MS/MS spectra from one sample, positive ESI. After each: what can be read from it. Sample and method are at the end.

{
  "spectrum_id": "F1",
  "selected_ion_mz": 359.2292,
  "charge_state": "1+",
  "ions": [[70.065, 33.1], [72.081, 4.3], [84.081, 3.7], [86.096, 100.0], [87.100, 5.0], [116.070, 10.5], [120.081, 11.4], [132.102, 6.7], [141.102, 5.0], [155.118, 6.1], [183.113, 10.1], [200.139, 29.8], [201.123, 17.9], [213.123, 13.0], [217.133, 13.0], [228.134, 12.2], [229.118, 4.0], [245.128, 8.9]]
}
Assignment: Tentatively Asn-Leu-Ile, CCC(C)C(NC(=O)C(CC(C)C)NC(=O)C(N)CC(N)=O)C(=O)O or a related isomer (C16H30N4O5, [M+H]+). Observed at 2.2 min.
Peaks: 245.128 C14H17N2O2+ | 229.118 C10H17N2O4+ | 228.134 C10H18N3O3+ | 217.133 C13H17N2O+ | 213.123 C10H17N2O3+ | 201.123 C9H17N2O3+ | 200.139 C9H18N3O2+ | 183.113 C9H15N2O2+ | 155.118 C8H15N2O+ | 141.102 C7H13N2O+ | 132.102 C6H14NO2+ | 116.070 C5H10NO2+ | 86.096 C5H12N+ | 72.081 C4H10N+ | 70.065 C4H8N+

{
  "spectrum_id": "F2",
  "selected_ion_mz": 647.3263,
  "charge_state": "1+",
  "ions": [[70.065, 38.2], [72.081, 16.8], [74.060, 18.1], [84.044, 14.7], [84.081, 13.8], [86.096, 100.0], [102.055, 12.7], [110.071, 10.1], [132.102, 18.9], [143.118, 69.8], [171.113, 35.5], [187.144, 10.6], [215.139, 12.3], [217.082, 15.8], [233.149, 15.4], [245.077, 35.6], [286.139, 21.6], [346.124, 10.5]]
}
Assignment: C27H47N6O12+; most likely C27H46N6O12 as [M+H]+. No structure assigned. Observed at 2.2 min.
Peaks: 286.139 C12H20N3O5+ | 233.149 C10H21N2O4+ | 215.139 C10H19N2O3+ | 187.144 C9H19N2O2+ | 171.113 C8H15N2O2+ | 143.118 C7H15N2O+ | 132.102 C6H14NO2+ | 110.071 C5H8N3+ | 102.055 C4H8NO2+ | 86.096 C5H12N+ | 84.081 C5H10N+ | 84.044 C4H6NO+ | 74.060 C3H8NO+ | 72.081 C4H10N+ | 70.065 C4H8N+

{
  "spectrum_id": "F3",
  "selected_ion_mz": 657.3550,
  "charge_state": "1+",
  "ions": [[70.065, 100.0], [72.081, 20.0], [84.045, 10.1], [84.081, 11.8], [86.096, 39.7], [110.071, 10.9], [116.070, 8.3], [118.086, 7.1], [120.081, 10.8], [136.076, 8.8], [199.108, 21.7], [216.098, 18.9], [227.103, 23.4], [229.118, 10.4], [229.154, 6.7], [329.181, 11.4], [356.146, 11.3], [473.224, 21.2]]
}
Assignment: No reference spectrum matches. No confident formula. Fragments with one fitting formula: 118.086 C5H12NO2+, 116.070 C5H10NO2+, 86.096 C5H12N+, 84.081 C5H10N+, 84.045 C4H6NO+, 72.081 C4H10N+, 70.065 C4H8N+. Possible markers: 86.096 (leucine or isoleucine immonium), 70.065 (proline immonium). Observed at 2.2 min.

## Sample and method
Organism: Mus musculus
Instrument: Q Exactive
Study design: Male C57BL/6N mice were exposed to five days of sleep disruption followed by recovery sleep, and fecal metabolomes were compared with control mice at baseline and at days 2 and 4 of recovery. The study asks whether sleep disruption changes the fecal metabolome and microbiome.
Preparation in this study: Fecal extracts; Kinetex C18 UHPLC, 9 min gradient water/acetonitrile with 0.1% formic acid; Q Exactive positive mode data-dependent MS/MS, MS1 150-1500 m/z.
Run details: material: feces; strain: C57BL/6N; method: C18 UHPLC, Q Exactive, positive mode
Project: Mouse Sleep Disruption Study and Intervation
